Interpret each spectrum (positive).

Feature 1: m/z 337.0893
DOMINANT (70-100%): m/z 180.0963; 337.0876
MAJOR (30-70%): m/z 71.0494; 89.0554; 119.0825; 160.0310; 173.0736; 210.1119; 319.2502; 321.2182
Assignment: No confident match or formula. tR 1.8 min.

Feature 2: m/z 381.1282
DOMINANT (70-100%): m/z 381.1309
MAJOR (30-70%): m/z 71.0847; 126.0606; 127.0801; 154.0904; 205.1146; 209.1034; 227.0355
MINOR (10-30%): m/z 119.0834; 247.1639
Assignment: By mass alone: 71.0847 C5H11+. tR 1.8 min.

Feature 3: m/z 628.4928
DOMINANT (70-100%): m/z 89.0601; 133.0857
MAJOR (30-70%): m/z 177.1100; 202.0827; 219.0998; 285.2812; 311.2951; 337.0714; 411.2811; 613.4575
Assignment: By mass alone: 89.0601 C4H9O2+. Commonly read as 89.0601 (polyethylene glycol unit), though other structures fit. tR 2.8 min.

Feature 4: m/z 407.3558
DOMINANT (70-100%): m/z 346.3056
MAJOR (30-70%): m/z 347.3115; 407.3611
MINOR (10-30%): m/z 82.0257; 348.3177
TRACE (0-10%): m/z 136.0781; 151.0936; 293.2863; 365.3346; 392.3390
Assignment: Ion formula probably C23H48N2NaO2+. This ion alone may not settle the call. (p = 0.67). tR 3.1 min.
Peaks:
- 82.0257 C2H5NNaO+
- 346.3056 C21H41NNaO+ (loss of C2H7NO)
- 365.3346 C22H46NaO2+ (loss of CH2N2)
- 407.3611 C23H48N2NaO2+ precursor

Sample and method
Sample origin: Antarctic bacteria
Acquired on: Agilent QTOF
Study design: Antarctic bacterial strains were grown in several culture media and exposed to elicitors (sodium nitroprusside, lipopolysaccharide, coculture) to activate silent secondary metabolite production. Ethyl acetate extracts were profiled by LC-QTOF-MS/MS and molecular networking, with uninoculated media as controls.
Medium: SCA
Treatment: sodium nitroprusside (SNP)
Data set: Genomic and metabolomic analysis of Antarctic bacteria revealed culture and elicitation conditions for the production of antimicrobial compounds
Keywords: Metabolome, Antarctic, Bacteria
Accession: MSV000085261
